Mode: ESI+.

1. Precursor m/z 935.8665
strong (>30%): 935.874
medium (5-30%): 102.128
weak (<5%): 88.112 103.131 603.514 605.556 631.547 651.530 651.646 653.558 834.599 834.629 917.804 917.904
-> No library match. Formula: undetermined. Small ions: 102.128 C6H16N+, 88.112 C5H14N+. Retention 10.6 min.

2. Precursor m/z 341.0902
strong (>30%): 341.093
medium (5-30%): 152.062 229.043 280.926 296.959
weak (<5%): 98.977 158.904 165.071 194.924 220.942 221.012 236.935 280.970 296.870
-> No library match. Formula: undetermined. Retention 18.5 min.

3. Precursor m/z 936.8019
strong (>30%): 88.113 577.521 [C37H69O4+] 601.520 [C39H69O4+] 919.735
medium (5-30%): 575.503 [C37H67O4+] 576.508 599.508 [C39H67O4+] 623.502 [C41H67O4+] 625.517 [C41H69O4+] 627.541 637.486 [C41H65O5+] 649.523 [C43H69O4+] 663.495 901.710
-> Ion formula probably C60H106NO6+. Retention 9.7 min.

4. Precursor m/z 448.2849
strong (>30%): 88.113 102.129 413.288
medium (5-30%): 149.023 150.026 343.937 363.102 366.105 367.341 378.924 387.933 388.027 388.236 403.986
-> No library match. Formula: undetermined. Small ions: 102.129 C6H16N+, 88.113 C5H14N+. Retention 12.7 min.

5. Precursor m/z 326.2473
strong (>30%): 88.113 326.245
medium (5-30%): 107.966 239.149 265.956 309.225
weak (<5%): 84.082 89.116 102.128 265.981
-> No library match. Tentative formulas, best first: C22H32NO+ (33% of fragment height). Small ions: 88.113 C5H14N+. Retention 16.2 min.

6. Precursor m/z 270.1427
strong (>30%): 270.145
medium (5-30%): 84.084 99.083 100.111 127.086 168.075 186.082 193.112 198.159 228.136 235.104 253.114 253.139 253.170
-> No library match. Formula: undetermined. Small ions: 100.111 C6H14N+. Retention 18.5 min.

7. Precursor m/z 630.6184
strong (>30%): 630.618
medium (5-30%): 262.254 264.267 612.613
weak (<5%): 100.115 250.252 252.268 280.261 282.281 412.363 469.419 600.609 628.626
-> Ion formula probably C42H80NO2+. This spectrum alone may not be enough to confirm it. Retention 8.5 min.

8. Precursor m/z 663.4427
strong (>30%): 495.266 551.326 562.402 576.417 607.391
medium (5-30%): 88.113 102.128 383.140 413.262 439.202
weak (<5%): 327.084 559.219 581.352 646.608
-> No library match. Formula: undetermined. Small ions: 102.128 C6H16N+, 88.113 C5H14N+. Retention 14.3 min.

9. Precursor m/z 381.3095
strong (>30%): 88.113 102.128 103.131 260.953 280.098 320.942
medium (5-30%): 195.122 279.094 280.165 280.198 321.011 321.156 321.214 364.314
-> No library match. Formula: undetermined. Small ions: 102.128 C6H16N+, 88.113 C5H14N+. Retention 13.7 min.

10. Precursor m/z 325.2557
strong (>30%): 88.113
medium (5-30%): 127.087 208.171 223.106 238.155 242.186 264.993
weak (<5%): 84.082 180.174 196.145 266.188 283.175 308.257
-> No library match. Formula: undetermined. Small ions: 88.113 C5H14N+. Retention 16.6 min.

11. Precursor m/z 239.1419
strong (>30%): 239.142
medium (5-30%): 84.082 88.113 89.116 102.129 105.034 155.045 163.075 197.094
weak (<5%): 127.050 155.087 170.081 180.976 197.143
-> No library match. Formula: undetermined. Precursor loses C3H6 to 197.094. Small ions: 102.129 C6H16N+, 88.113 C5H14N+, 84.082 C5H10N+. Commonly read as 84.082 (lysine or pipecolate immonium), though other structures fit. Retention 17.1 min.

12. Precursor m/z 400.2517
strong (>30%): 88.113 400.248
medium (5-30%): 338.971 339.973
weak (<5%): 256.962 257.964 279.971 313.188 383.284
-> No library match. Tentative formulas, best first: C21H38NO4S+ (37% of fragment height). Small ions: 88.113 C5H14N+. Retention 18.0 min.

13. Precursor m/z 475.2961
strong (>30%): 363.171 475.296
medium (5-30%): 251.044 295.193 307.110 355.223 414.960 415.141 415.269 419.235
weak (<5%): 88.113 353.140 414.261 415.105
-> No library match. Formula: undetermined. Precursor loses C4H8 to 419.235. Small ions: 88.113 C5H14N+. Retention 14.0 min.

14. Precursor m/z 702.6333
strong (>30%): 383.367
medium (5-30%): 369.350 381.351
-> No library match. Tentative formulas, best first: C45H85NO2P+ (100% of fragment height). Retention 10.5 min.

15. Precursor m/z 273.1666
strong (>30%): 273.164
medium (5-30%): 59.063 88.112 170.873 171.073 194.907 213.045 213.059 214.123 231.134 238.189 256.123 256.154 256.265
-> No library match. Formula: undetermined. Small ions: 88.112 C5H14N+. Retention 18.2 min.

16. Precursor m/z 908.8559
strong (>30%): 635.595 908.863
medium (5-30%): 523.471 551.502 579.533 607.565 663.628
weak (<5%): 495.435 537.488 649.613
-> Ion formula probably C57H112NO6+. Retention 11.3 min.

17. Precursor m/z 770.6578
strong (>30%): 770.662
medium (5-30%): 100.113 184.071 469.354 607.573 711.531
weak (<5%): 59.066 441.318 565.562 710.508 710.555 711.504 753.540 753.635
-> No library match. Formula: undetermined. Precursor loses NH3 to 753.635. Small ions: 100.113 C6H14N+. Retention 8.0 min.

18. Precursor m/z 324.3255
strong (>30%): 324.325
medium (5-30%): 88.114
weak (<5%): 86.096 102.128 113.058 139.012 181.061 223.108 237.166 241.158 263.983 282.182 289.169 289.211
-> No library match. Formula: undetermined. Small ions: 102.128 C6H16N+, 86.096 C5H12N+. Commonly read as 86.096 (leucine or isoleucine immonium), though other structures fit. Retention 13.9 min.

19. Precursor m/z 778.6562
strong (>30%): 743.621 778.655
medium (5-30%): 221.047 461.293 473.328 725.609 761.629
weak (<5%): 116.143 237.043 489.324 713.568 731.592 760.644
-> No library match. Formula: undetermined. Precursor loses NH3 to 761.629, H2O + NH3 to 743.621. Retention 14.8 min.

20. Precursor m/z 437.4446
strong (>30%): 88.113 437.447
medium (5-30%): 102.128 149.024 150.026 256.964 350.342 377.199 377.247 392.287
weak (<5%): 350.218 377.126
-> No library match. Formula: undetermined. Small ions: 102.128 C6H16N+, 88.113 C5H14N+. Retention 13.5 min.

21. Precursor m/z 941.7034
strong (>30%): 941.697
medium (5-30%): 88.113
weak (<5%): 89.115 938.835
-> Ion formula C59H98KO6+; adduct and structure open. Another ion of the same compound would help confirm this. Retention 10.0 min.

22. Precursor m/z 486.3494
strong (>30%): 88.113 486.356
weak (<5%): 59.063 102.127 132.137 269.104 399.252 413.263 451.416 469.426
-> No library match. Tentative formulas, best first: C30H49NO2P+ (43% of fragment height). Small ions: 102.127 C6H16N+, 88.113 C5H14N+. Retention 14.1 min.

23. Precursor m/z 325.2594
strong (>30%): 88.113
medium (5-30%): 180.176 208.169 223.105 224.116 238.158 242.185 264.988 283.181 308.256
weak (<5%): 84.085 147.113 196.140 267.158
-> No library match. Tentative formulas, best first: C17H33N4O2+ (50% of fragment height). Small ions: 88.113 C5H14N+. Retention 8.9 min.

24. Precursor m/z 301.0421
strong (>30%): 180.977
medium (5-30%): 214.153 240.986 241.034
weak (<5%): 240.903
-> Likely inorganic or metal-containing ion. Retention 18.0 min.

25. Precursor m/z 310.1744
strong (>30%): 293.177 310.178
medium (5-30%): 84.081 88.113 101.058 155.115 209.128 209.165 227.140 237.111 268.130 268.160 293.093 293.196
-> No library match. Formula: undetermined. Small ions: 88.113 C5H14N+, 84.081 C5H10N+. Retention 18.2 min.

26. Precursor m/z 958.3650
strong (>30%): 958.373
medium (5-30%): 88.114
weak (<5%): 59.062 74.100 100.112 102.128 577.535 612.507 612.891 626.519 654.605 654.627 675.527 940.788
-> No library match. Formula: undetermined. Small ions: 102.128 C6H16N+, 100.112 C6H14N+. Retention 10.5 min.

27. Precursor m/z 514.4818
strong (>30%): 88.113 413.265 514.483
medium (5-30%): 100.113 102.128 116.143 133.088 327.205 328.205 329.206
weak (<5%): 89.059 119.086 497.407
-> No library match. Formula: undetermined. Small ions: 116.143 C7H18N+, 102.128 C6H16N+, 88.113 C5H14N+. Retention 16.7 min.

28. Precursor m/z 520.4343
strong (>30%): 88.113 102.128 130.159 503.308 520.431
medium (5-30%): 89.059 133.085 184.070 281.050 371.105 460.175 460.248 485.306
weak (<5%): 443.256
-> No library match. Formula: undetermined. Small ions: 130.159 C8H20N+, 102.128 C6H16N+, 89.059 C4H9O2+, 88.113 C5H14N+. Retention 11.9 min.

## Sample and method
Organism or sample type: Rattus norvegicus
Run details: sex: Male; strain: high capacity runner (HCR); time: 126 week of age; material: plasma; method: RP LC-QTOF; treatment: untrained control
Dataset: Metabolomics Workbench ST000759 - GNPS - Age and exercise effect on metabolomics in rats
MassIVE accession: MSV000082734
